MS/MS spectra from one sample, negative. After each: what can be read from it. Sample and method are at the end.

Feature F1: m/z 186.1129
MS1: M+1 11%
186.1130 [999] "precursor", 125.0961 [777] "C8H13O- (loss of CH3NO2)", 115.9193 [40], 97.0643 [34] "C6H9O- (loss of C3H7NO2)", 139.8710 [27], 169.0859 [23], 63.0291 [19], 168.1019 [19], 183.9118 [19]
Best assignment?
Tentatively 9-amino-9-oxononanoic acid, NC(=O)CCCCCCCC(=O)O (C9H17NO3, [M-H]-). Class: Fatty Acyls. Confidence 0.50. Observed at 14.7 min. Collision energy 30.
Candidates for C9H17NO3 [M-H]-, with the chance of each: 9-amino-9-oxononanoic acid, NC(=O)CCCCCCCC(=O)O: 0.50; 8-amino-2-methyl-8-oxooctanoic acid, CC(CCCCCC(N)=O)C(=O)O: 0.04; not listed: 0.46

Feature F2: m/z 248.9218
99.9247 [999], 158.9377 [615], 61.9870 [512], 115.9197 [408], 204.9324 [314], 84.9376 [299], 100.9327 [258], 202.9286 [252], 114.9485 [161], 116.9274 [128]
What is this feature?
Reads as inorganic or metal-containing ion. Confidence 0.80. Observed at 14.6 min. Collision energy 30.

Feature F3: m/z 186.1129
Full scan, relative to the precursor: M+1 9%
186.1130 [999] "precursor", 125.0961 [743] "C8H13O- (loss of CH3NO2)", 142.1230 [34] "C8H16NO- (loss of CO2)", 115.9195 [27], 139.8713 [26], 128.0349 [25], 168.1025 [23], 97.0646 [22], 61.9870 [17], 125.8801 [15]
Annotation?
Tentatively 9-amino-9-oxononanoic acid, NC(=O)CCCCCCCC(=O)O (C9H17NO3, [M-H]-). Confidence 0.50. Observed at 14.8 min. Collision energy 30.
Candidates for C9H17NO3 [M-H]-, with the chance of each: 9-amino-9-oxononanoic acid, NC(=O)CCCCCCCC(=O)O: 0.50; 8-amino-2-methyl-8-oxooctanoic acid, CC(CCCCCC(N)=O)C(=O)O: 0.04; not listed: 0.46

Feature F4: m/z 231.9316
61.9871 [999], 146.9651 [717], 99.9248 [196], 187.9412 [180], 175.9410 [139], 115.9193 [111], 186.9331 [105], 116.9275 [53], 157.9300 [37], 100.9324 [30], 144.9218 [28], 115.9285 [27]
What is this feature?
Reads as inorganic or metal-containing ion. Confidence 0.80. The spectrum may be mixed. Observed at 14.6 min. Collision energy 30.

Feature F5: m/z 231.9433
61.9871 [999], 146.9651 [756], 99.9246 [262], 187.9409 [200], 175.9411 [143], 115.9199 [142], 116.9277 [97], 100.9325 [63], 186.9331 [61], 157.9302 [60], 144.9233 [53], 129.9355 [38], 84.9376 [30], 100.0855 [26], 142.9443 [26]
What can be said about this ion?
Reads as inorganic or metal-containing ion. Confidence 0.80. The spectrum may be mixed. Observed at 14.7 min. Collision energy 30.

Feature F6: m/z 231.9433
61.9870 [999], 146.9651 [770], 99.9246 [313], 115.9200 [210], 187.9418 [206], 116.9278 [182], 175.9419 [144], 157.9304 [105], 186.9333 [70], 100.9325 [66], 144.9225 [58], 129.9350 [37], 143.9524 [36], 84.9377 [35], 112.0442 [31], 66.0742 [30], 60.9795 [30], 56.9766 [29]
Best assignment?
Reads as inorganic or metal-containing ion. Confidence 0.80. The spectrum may be mixed. Observed at 14.8 min. Collision energy 30.

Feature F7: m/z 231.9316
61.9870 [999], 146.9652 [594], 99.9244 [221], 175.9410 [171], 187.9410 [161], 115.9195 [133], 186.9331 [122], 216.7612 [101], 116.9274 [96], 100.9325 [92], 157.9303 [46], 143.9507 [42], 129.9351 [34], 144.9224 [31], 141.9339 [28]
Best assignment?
Reads as inorganic or metal-containing ion. Confidence 0.80. Observed at 14.8 min. Collision energy 30.

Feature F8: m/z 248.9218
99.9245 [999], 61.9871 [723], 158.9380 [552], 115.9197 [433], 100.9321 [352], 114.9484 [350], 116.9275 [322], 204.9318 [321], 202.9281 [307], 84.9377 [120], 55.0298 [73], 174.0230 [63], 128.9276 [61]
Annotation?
Reads as inorganic or metal-containing ion. Confidence 0.80. Observed at 14.5 min. Collision energy 30.

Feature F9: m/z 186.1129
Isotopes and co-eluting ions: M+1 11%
186.1130 [999] "precursor", 125.0961 [733] "C8H13O- (loss of CH3NO2)", 115.9194 [87], 142.1226 [35] "C8H16NO- (loss of CO2)", 128.0341 [29], 100.9325 [22], 101.9784 [18], 94.9917 [17]
Best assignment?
Ion formula probably C9H16NO3-. Confidence 0.73. Observed at 14.7 min. Collision energy 30.

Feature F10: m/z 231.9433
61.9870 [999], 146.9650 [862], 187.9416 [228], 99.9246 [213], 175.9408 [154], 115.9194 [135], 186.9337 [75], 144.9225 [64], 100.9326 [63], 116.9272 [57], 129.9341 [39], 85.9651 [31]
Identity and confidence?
Reads as inorganic or metal-containing ion. Confidence 0.80. The spectrum may be mixed. Observed at 14.7 min. Collision energy 30.

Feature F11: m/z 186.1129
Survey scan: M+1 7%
186.1129 [999] "precursor", 125.0961 [674] "C8H13O- (loss of CH3NO2)", 139.8721 [68], 97.0649 [44] "C6H9O- (loss of C3H7NO2)", 142.1225 [30] "C8H16NO- (loss of CO2)", 115.9198 [29], 61.9870 [29]
Identity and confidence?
Tentatively 9-amino-9-oxononanoic acid, NC(=O)CCCCCCCC(=O)O (C9H17NO3, [M-H]-). Confidence 0.50. Observed at 14.5 min. Collision energy 30.
Candidates for C9H17NO3 [M-H]-, with the chance of each: 9-amino-9-oxononanoic acid, NC(=O)CCCCCCCC(=O)O: 0.50; 8-amino-2-methyl-8-oxooctanoic acid, CC(CCCCCC(N)=O)C(=O)O: 0.04; not listed: 0.46

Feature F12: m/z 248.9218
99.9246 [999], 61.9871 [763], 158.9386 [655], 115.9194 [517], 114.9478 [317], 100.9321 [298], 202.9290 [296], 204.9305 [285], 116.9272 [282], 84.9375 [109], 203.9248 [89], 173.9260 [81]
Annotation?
Reads as inorganic or metal-containing ion. Confidence 0.80. Observed at 14.6 min. Collision energy 30.

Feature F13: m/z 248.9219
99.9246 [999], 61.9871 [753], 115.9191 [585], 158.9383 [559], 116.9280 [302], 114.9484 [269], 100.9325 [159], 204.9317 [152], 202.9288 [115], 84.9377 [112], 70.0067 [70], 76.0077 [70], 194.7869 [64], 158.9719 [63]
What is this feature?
Reads as inorganic or metal-containing ion. Confidence 0.80. Observed at 14.7 min. Collision energy 30.

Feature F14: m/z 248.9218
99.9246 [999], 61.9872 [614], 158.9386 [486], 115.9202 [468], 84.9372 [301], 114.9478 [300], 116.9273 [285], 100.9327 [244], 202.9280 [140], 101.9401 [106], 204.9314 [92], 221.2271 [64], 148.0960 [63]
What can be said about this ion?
Reads as inorganic or metal-containing ion. Confidence 0.80. Observed at 14.7 min. Collision energy 30.

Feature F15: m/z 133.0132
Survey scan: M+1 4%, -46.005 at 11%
115.0025 [999] "C4H3O4- (loss of H2O)", 71.0126 [816] "C3H3O2- (loss of CH2O3)", 133.0131 [260] "precursor", 50.9958 [121]
What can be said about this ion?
The ion is C4H5O5-. A better scan would help confirm this. Confidence 0.94. Observed at 14.9 min. Collision energy 30.

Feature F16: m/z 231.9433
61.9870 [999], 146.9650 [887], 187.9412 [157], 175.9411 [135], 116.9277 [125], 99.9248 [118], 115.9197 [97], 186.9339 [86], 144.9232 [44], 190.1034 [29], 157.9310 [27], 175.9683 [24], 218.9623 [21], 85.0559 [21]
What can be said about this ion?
Reads as inorganic or metal-containing ion. Confidence 0.80. Observed at 14.6 min. Collision energy 30.

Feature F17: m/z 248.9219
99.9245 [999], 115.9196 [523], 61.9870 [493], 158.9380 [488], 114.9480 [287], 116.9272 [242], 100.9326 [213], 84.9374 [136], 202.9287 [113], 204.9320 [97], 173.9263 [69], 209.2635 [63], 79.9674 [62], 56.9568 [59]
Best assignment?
Reads as inorganic or metal-containing ion. Confidence 0.80. Observed at 14.8 min. Collision energy 30.

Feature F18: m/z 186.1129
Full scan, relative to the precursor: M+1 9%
186.1129 [999] "precursor", 125.0961 [798] "C8H13O- (loss of CH3NO2)", 115.9197 [92], 97.0646 [38] "C6H9O- (loss of C3H7NO2)", 142.1225 [33] "C8H16NO- (loss of CO2)", 139.8718 [27]
What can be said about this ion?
Tentatively 9-amino-9-oxononanoic acid, NC(=O)CCCCCCCC(=O)O (C9H17NO3, [M-H]-). Confidence 0.50. Observed at 14.6 min. Collision energy 30.
Candidates for C9H17NO3 [M-H]-, with the chance of each: 9-amino-9-oxononanoic acid, NC(=O)CCCCCCCC(=O)O: 0.50; 8-amino-2-methyl-8-oxooctanoic acid, CC(CCCCCC(N)=O)C(=O)O: 0.04; not listed: 0.46

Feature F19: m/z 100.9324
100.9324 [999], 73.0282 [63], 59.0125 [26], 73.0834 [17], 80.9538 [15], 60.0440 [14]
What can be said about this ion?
Not annotated. Observed at 14.6 min. Collision energy 30.

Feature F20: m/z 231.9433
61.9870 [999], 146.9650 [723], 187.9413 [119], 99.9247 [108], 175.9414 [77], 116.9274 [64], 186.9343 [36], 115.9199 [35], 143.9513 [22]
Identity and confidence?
Reads as inorganic or metal-containing ion. Confidence 0.80. Observed at 14.5 min. Collision energy 30.

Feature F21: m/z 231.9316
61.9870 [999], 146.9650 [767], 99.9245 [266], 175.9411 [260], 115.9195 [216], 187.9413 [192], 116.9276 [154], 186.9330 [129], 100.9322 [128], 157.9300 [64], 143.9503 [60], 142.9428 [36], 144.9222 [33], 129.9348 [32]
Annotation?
Reads as inorganic or metal-containing ion. Confidence 0.80. Observed at 14.8 min. Collision energy 30.

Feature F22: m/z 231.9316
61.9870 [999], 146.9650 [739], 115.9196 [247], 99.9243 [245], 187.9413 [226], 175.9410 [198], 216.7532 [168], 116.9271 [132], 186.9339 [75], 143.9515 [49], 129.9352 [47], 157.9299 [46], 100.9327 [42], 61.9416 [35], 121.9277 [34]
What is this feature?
Reads as inorganic or metal-containing ion. Confidence 0.80. Observed at 14.7 min. Collision energy 30.

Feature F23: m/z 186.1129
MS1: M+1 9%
186.1129 [999] "precursor", 125.0962 [723] "C8H13O- (loss of CH3NO2)", 115.9193 [73], 139.8723 [34], 142.1217 [20], 56.0245 [19]
What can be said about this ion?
Tentatively 9-amino-9-oxononanoic acid, NC(=O)CCCCCCCC(=O)O (C9H17NO3, [M-H]-). Confidence 0.50. Observed at 14.8 min. Collision energy 30.
Candidates for C9H17NO3 [M-H]-, with the chance of each: 9-amino-9-oxononanoic acid, NC(=O)CCCCCCCC(=O)O: 0.50; 8-amino-2-methyl-8-oxooctanoic acid, CC(CCCCCC(N)=O)C(=O)O: 0.04; not listed: 0.46

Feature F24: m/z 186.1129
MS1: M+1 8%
186.1130 [999] "precursor", 125.0962 [862] "C8H13O- (loss of CH3NO2)", 115.9194 [123], 61.9869 [50], 139.8714 [43], 142.1228 [42] "C8H16NO- (loss of CO2)", 128.0333 [29], 140.8193 [27]
Annotation?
Tentatively 9-amino-9-oxononanoic acid, NC(=O)CCCCCCCC(=O)O (C9H17NO3, [M-H]-). Confidence 0.58. Observed at 14.5 min. Collision energy 30.
Candidates for C9H17NO3 [M-H]-, with the chance of each: 9-amino-9-oxononanoic acid, NC(=O)CCCCCCCC(=O)O: 0.58; 3-(2-amino-2-oxoethyl)-5-methylhexanoic acid, CC(C)CC(CC(N)=O)CC(=O)O: 0.04; not listed: 0.38

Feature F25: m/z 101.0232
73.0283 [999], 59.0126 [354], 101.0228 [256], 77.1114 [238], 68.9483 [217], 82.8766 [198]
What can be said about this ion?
Neutral losses: CO to 73.0283, C2H2O to 59.0126. Low-mass fragments fit 73.0283 C3H5O2-, 59.0126 C2H3O2-. The spectrum may be mixed. Observed at 14.5 min. Collision energy 30.

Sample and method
Organism: Arabidopsis thaliana
Mass spectrometer: Thermo Q Exactive HF hybrid Orbitrap
Preparation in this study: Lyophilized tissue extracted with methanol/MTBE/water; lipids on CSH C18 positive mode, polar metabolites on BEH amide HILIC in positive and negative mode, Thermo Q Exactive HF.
Method: HILIC amide, negative mode
Material: plant tissue
Data set: Arabidopsis Nit1 knockout metabolomics
